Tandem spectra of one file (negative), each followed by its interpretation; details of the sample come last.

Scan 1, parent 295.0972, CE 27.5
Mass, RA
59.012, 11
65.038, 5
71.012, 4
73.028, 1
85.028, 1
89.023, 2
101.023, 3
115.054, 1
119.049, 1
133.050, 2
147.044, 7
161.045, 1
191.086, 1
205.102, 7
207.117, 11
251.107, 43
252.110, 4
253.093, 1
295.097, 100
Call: Likely formula C18H16O4 ([M-H]-, ion C18H15O4-). (p = 0.87).
Chance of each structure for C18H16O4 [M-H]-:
  0.39 Truxillic acid, O=C(O)C1C(c2ccccc2)C(C(=O)O)C1c1ccccc1
  0.06 Truxinic acid, O=C(O)C1C(C(=O)O)C(c2ccccc2)C1c1ccccc1
  0.55 not listed
Peaks:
  m/z 295.097 C18H15O4- precursor
  m/z 251.107 C17H15O2- loss of CO2
  m/z 207.117 C16H15- loss of C2O4
  m/z 205.102 C16H13- loss of C2H2O4

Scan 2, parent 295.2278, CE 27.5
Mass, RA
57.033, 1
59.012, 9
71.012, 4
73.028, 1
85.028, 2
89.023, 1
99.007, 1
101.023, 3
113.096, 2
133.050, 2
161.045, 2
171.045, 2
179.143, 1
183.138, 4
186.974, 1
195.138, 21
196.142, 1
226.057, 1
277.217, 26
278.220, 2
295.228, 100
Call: Best ion formula, uncertain: C18H31O3-. This spectrum alone may not be enough to confirm it. (p = 0.62).
Peaks:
  m/z 295.228 C18H31O3- precursor
  m/z 277.217 C18H29O2- loss of H2O
  m/z 195.138 C12H19O2-

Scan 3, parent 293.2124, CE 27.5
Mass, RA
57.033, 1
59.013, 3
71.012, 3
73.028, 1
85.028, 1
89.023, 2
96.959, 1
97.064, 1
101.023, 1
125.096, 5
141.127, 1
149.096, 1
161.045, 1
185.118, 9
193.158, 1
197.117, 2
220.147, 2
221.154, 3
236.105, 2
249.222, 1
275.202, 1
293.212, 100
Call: Composition C18H29O3-; not identified further.

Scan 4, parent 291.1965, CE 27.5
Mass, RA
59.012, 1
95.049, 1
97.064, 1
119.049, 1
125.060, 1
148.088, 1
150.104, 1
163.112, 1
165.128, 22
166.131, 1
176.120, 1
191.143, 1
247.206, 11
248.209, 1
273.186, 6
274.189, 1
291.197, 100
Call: Best ion formula, uncertain: C18H27O3-. This spectrum alone may not be enough to confirm it. (p = 0.74).
Peaks:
  m/z 291.197 C18H27O3- precursor
  m/z 273.186 C18H25O2- loss of H2O
  m/z 247.206 C17H27O- loss of CO2
  m/z 165.128 C11H17O-
  m/z 163.112 C11H15O-

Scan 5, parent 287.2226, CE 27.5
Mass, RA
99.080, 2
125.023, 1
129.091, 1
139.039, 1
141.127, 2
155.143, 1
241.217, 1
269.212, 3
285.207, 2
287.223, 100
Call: Precursor loses H2O to 269.212, CH2O2 to 241.217. No formula scored well. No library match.

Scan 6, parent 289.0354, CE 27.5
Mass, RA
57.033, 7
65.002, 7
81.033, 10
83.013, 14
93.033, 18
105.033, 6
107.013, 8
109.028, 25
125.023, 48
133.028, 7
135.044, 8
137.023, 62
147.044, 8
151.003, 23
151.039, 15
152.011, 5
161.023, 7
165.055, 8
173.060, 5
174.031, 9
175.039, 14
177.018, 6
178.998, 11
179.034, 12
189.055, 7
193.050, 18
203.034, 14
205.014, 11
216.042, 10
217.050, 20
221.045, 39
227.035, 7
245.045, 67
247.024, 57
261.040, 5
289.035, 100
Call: Precursor loses C2H2O to 247.024, CO2 to 245.045, C3H2O3 to 203.034. No formula scored well. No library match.

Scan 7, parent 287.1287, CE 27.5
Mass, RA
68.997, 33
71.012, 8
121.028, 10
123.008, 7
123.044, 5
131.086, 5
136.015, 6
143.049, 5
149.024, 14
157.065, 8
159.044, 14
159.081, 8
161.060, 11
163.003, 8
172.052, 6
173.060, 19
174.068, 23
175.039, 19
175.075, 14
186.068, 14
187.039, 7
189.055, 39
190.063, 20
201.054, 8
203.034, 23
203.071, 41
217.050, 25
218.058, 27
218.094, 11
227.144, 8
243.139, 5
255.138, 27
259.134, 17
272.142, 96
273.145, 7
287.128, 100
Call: Likely formula C17H20O4 ([M-H]-, ion C17H19O4-). (p = 0.77).
Peaks:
  m/z 287.128 C17H19O4- precursor
  m/z 259.134 C16H19O3- loss of CO
  m/z 243.139 C16H19O2- loss of CO2
  m/z 218.094 C13H14O3-•
  m/z 218.058 C12H10O4-•
  m/z 217.050 C12H9O4- loss of C5H10
  m/z 203.071 C12H11O3- loss of C5H8O
  m/z 203.034 C11H7O4- loss of C6H12
  m/z 189.055 C11H9O3- loss of C6H10O
  m/z 186.068 C12H10O2-•
  m/z 175.039 C10H7O3-
  m/z 174.068 C11H10O2-•
  m/z 173.060 C11H9O2-
  m/z 157.065 C11H9O-

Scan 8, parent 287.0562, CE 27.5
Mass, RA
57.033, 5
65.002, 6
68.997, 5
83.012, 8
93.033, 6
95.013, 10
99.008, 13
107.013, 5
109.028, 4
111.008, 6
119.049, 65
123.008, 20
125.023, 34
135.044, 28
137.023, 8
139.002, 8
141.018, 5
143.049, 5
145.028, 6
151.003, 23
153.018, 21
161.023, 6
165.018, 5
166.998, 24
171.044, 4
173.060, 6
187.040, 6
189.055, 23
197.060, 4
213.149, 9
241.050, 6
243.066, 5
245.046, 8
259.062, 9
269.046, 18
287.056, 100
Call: Composition C15H11O6-; not identified further.

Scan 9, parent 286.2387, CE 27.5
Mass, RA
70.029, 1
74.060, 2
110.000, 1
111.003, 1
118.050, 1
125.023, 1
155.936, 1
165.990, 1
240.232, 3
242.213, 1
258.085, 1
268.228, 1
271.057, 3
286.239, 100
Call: Best ion formula, uncertain: C16H32NO3-.

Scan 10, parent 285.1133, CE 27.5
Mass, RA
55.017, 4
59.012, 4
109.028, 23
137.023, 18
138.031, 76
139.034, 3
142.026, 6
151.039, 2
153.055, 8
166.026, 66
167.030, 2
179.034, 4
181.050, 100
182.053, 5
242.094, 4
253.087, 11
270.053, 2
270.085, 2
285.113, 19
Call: Best ion formula, uncertain: C17H17O4-.

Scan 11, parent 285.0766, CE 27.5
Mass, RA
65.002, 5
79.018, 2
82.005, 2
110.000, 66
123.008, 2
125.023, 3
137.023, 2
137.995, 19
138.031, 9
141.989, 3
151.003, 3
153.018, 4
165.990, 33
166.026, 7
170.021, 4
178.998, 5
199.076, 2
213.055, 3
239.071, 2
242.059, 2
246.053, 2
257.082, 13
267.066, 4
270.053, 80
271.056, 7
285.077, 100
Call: Precursor loses CO to 257.082. Low-mass fragments fit 166.026 C6H4N3O3-, 138.031 C5H4N3O2-. No formula scored well. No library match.

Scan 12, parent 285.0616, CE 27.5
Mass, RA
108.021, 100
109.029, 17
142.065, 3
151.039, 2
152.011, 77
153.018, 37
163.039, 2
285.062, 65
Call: Precursor loses C5H8O4 to 153.018, C6H8O6 to 109.029. Low-mass fragments fit 108.021 C4H2N3O-. No formula scored well. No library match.

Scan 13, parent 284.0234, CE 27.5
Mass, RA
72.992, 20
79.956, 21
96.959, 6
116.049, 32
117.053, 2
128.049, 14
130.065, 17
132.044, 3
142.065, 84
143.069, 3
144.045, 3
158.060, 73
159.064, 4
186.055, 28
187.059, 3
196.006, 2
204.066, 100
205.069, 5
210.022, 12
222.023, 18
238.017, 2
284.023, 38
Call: Precursor loses C2H2O3 to 210.022, SO3 to 204.066. No formula scored well. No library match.

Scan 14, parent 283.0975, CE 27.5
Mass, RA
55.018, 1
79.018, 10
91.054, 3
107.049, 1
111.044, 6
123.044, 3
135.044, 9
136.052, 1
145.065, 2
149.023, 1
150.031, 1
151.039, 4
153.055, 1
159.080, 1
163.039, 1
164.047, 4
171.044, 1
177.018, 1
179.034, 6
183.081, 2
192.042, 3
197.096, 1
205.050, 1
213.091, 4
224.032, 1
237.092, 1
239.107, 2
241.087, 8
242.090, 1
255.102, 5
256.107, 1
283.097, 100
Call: Precursor loses CO to 255.102, C2H2O to 241.087, CO2 to 239.107, C3H2O3 to 197.096. Low-mass fragments fit 150.031 C6H4N3O2-. No formula scored well. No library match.

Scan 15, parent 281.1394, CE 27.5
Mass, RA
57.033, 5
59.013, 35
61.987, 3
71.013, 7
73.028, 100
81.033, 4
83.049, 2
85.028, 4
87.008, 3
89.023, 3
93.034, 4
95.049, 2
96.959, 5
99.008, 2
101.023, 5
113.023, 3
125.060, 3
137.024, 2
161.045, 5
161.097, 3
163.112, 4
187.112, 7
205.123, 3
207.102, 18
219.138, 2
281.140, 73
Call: Best ion formula, uncertain: C15H21O5-. This spectrum alone may not be enough to confirm it.

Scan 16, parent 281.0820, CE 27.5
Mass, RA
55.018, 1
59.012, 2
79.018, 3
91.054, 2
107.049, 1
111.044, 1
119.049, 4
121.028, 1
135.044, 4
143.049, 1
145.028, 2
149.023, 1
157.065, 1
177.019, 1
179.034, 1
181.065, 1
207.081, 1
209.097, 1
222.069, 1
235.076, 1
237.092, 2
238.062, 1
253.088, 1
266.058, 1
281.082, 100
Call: Best ion formula, uncertain: C17H13O4-.

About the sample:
Source given for the study: Morella rubra
Acquired on: Q Exactive
Project: Reference metabolome of Morella rubra, several tissues, redundant spectra removed
